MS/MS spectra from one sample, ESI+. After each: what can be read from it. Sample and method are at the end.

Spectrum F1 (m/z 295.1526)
95.086/9 <C7H11+>
109.101/12 <C8H13+ (C6H11NaO5 lost)>
121.102/11 <C9H13+ (C5H11NaO5 lost)>
123.081/15
137.098/17 <C9H13O+ (C5H11NaO4 lost)>
171.120/9
179.068/80
195.099/15
235.095/22 <C11H16NaO4+ (C3H8O lost)>
235.134/11 <C14H19O3+ (H5NaO2 lost)>
237.111/100
238.112/9
293.173/13
295.154/13 <C14H24NaO5+ (precursor)>
-> Tentative composition C14H24NaO5+. This scan alone may not settle the call. (p = 0.61). Observed at 695 s.

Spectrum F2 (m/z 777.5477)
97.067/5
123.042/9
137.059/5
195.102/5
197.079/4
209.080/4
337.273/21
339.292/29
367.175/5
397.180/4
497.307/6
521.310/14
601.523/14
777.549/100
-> No annotation. Observed at 661 s.

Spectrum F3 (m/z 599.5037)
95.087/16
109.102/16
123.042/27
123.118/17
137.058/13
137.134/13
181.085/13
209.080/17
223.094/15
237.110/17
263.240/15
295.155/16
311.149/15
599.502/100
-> Tentative composition C39H67O4+. Observed at 608 s.

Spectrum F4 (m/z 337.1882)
119.050/8 <C8H7O+>
127.038/5
147.044/21 <C9H7O2+ (C7H18N4O2 lost)>
175.039/68 <C10H7O3+ (C6H18N4O lost)>
176.042/6
177.052/4
181.085/4
203.111/3
207.067/100 <C11H11O4+ (C5H14N4 lost)>
208.070/20
209.077/5
-> [M+H]+ of C16H24N4O4; best candidate, uncertain: Sinapoylagmatine, COc1cc(C=CC(=O)NCCCCN=C(N)N)cc(OC)c1O. Likely class: Cinnamic acids and derivatives. (p = 0.65). Observed at 202 s.
Ranked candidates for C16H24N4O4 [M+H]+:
- 65% Sinapoylagmatine, COc1cc(C=CC(=O)NCCCCN=C(N)N)cc(OC)c1O
- 35% none of these

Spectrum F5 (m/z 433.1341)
85.030/15
127.040/38 <C6H7O3+>
151.041/16
165.055/100 <C9H9O3+>
179.069/24
183.065/24 <C9H11O4+>
193.051/25 <C10H9O4+>
207.065/41 <C11H11O4+>
225.077/45 <C11H13O5+>
226.079/18
235.062/55 <C12H11O5+ (C6H14O7 lost)>
243.087/18 <C11H15O6+ (C7H10O6 lost)>
253.072/26 <C12H13O6+ (C6H12O6 lost)>
271.081/15 <C12H15O7+ (C6H10O5 lost)>
-> Tentative composition C18H25O12+. (p = 0.69). Observed at 27 s.

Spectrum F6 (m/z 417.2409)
81.070/14 <C6H9+>
95.086/26 <C7H11+>
98.985/39 <H4O4P+>
109.102/13 <C8H13+>
121.102/10 <C9H13+>
123.117/14 <C9H15+>
133.102/10 <C10H13+>
135.116/8 <C10H15+>
137.132/10 <C10H17+>
147.118/10 <C11H15+>
155.011/100 <C3H8O5P+>
161.134/10 <C12H17+>
245.227/14 <C18H29+ (C3H9O6P lost)>
263.239/29 <C18H31O+ (C3H7O5P lost)>
-> Tentative composition C21H38O6P+. (p = 0.64). Observed at 449 s.
Ranked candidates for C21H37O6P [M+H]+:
- 43% CPA(18:2(9Z,12Z)/0:0), CCCCCC=CCC=CCCCCCCCC(=O)OCC1COP(=O)(O)O1
- 57% none of these

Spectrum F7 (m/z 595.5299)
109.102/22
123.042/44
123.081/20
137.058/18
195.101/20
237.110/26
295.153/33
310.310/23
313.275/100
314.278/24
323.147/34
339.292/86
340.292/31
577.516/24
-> Tentative composition C37H71O5+. Observed at 653 s.

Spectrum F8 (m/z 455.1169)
293.063/70 <C12H14NaO7+ (C6H10O5 lost)>
294.068/16
455.117/100 <C18H24NaO12+ (precursor)>
-> Ion C18H24NaO12+, likely [M+Na]+ of C18H24O12; structure open. (p = 0.96). Observed at 57 s.
Ranked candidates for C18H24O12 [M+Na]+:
- 29% Griselinoside, COC(=O)C1=COC(OC2OC(CO)C(O)C(O)C2O)C2C(C(=O)OC)CC(=O)C12
- 10% Asperulosidic acid, CC(=O)OCC1=CC(O)C2C(C(=O)O)=COC(OC3OC(CO)C(O)C(O)C3O)C12
- 61% none of these

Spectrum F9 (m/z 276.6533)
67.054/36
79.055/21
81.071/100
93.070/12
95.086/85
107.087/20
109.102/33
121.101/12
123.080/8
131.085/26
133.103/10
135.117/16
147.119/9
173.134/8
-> Low-mass fragments fit 67.054 C5H7+. Observed at 421 s.

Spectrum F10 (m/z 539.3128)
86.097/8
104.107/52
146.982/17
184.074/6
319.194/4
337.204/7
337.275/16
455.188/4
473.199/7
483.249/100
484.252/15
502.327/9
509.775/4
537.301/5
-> Losses from the precursor: C4H8 to 483.249. Low-mass fragments fit 104.107 C5H14NO+, 86.097 C5H12N+. Often a marker: 104.107 (choline); isomers are possible. Observed at 408 s.

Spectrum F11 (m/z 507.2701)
123.041/15
123.083/7
137.058/7
163.073/8
176.993/33 <C3H7NaO5P+>
195.003/100 <C3H9NaO6P+>
209.080/18
237.112/8
269.043/13
293.176/8
313.277/57 <C19H37O3+ (C3H8NaO6P lost)>
314.279/11
415.220/11
507.271/75 <C22H45NaO9P+ (precursor)>
-> Tentatively the lipid LPG 16:0 (C22H45O9P, [M+Na]+). (p = 0.60). Observed at 427 s.

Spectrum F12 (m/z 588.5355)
123.043/14
123.081/10
137.059/12
197.080/7
209.082/9
306.281/94 <C20H36NO+>
307.283/22
308.296/100 <C20H38NO+>
309.298/19
310.312/9 <C20H40NO+>
324.291/17 <C20H38NO2+>
326.307/27 <C20H40NO2+>
329.160/9
558.016/15
-> Ion C38H70NO3+, likely [M+H]+ of C38H69NO3; structure open. (p = 0.79). Observed at 698 s.
Ranked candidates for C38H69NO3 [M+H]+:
- 14% CCCCCC=CCC=CCCCCCCCC(=O)NCCOC(=O)CCCCCCCC=CCCCCCCCC (in silico)
- 86% none of these

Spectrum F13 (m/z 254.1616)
85.028/14 <C4H5O2+ (C7H15N5 lost)>
98.062/11 <C5H8NO+ (C6H12N4O lost)>
122.060/10 <C7H8NO+ (C4H12N4O lost)>
122.098/5 <C8H12N+ (C3H8N4O2 lost)>
123.080/8
125.072/15 <C6H9N2O+ (C5H11N3O lost)>
127.040/5
134.058/6
164.071/8 <C9H10NO2+ (C2H10N4 lost)>
167.119/23 <C9H15N2O+ (C2H5N3O lost)>
169.137/5
195.113/100
196.117/8
254.160/5 <C11H20N5O2+ (precursor)>
-> [M+H]+ of C11H19N5O2; a weak lead is Verpacamide A, NC(N)=NCCCC1NC(=O)C2CCCN2C1=O or something close to it. Likely class: Carboxylic acids and derivatives. (p = 0.66). Observed at 26 s.
Ranked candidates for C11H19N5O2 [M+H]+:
- 66% Verpacamide A, NC(N)=NCCCC1NC(=O)C2CCCN2C1=O
- 34% none of these

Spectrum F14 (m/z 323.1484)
79.054/25 <C6H7+>
81.070/22 <C6H9+>
93.070/35 <C7H9+>
95.087/53 <C7H11+>
97.102/24 <C7H13+>
107.086/35 <C8H11+>
109.103/30 <C8H13+>
121.102/37 <C9H13+>
135.118/30 <C10H15+ (C5H9NaO6 lost)>
235.130/17 <C12H20NaO3+ (C3H4O3 lost)>
265.104/43
308.296/100
309.278/76
323.149/39 <C15H24NaO6+ (precursor)>
-> Tentative composition C15H24NaO6+. This spectrum alone may not be enough to confirm it. (p = 0.71). Observed at 485 s.

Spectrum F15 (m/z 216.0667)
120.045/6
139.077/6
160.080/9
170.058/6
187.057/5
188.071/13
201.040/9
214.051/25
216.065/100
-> Tentative composition C12H10NO3+. Observed at 201 s.

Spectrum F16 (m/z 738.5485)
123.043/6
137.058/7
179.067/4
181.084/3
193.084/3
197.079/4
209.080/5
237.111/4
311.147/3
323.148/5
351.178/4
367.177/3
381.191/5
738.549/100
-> Ranked ion formulas (unconfirmed): C40H77NNaO9+, score 0.10. Observed at 600 s.

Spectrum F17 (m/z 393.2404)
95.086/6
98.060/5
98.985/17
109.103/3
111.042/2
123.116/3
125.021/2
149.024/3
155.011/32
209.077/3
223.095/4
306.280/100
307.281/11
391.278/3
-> Tentative composition C19H38O6P+. Much of the strong signal is not assigned to this ion. Observed at 470 s.

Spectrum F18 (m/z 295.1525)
95.086/11 <C7H11+>
109.102/13 <C8H13+ (C6H11NaO5 lost)>
121.100/15
123.041/21
123.081/36
137.133/11 <C10H17+ (C4H7NaO5 lost)>
179.068/100
180.072/18
195.100/22
235.096/31 <C11H16NaO4+ (C3H8O lost)>
237.110/65
293.142/12
293.172/16
295.153/12 <C14H24NaO5+ (precursor)>
-> Tentative composition C14H24NaO5+. This scan alone may not settle the call. (p = 0.74). Observed at 631 s.
Ranked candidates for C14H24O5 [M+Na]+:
- 10% 1,2-bis[(4S)-2,2-dimethyl-1,3-dioxolan-4-yl]but-3-en-2-ol, C=CC(O)(CC1COC(C)(C)O1)C1COC(C)(C)O1
- 90% none of these

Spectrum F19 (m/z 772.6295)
121.102/3
247.243/4
264.271/9 <C18H34N+>
282.280/23 <C18H36NO+>
283.284/5
300.292/3
328.322/10 <C20H42NO2+>
574.557/6 <C38H72NO2+ (C6H14O7 lost)>
592.567/100 <C38H74NO3+ (C6H12O6 lost)>
593.571/47
594.574/10
610.577/32 <C38H76NO4+ (C6H10O5 lost)>
611.579/14
612.584/3
-> Ion C44H86NO9+, likely [M+H]+ of C44H85NO9; structure open. (p = 0.99). Observed at 665 s.

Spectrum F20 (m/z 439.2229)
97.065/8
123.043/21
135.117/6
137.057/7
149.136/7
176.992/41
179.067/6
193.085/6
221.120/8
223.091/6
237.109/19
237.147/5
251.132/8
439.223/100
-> Low-mass fragments fit 135.117 C10H15+. Observed at 449 s.

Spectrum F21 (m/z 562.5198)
99.044/4 <C5H7O2+>
123.043/7
123.081/6
137.059/4
209.080/7
282.280/62 <C18H36NO+>
283.283/11
300.289/12 <C18H38NO2+>
301.293/5
306.280/100 <C20H36NO+>
307.282/23
310.311/7 <C20H40NO+>
323.145/5
324.290/21 <C20H38NO2+>
-> Tentative composition C36H68NO3+. (p = 0.73). Observed at 696 s.
Ranked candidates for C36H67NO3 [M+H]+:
- 15% CCCCCC=CCC=CCCCCCCCC(=O)NCCOC(=O)CCCCCCCCCCCCCCC (in silico)
- 3% 2-(hexadecanoylamino)ethyl (9Z,12Z)-octadeca-9,12-dienoate, CCCCCC=CCC=CCCCCCCCC(=O)OCCNC(=O)CCCCCCCCCCCCCCC
- 82% none of these

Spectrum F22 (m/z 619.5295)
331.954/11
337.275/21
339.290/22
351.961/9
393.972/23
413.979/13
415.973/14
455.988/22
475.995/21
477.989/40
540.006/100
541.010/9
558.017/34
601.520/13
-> Tentative composition C39H71O5+. Much of the strong signal is not assigned to this ion. Observed at 629 s.

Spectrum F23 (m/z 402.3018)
81.070/5 <C6H9+>
95.087/16 <C7H11+>
97.066/4
109.102/7 <C8H13+>
122.061/3
123.042/5
123.115/7
137.058/9
197.081/5
283.266/7 <C18H35O2+ (C7H5NO lost)>
307.264/100 <C20H35O2+ (C5H5NO lost)>
308.264/22
309.273/5
402.301/21 <C25H40NO3+ (precursor)>
-> Tentative composition C25H40NO3+. (p = 0.59). Observed at 448 s.

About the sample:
Source given for the study: Homo sapiens
Mass spectrometer: maXis
Preparation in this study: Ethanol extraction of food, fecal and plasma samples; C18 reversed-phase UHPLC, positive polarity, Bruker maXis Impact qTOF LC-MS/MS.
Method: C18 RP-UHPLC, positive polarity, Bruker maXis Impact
Extract: ethanol
Material: black.bread
Dataset: CIAO C18-LC-MS/MS Positive Polarity
Repository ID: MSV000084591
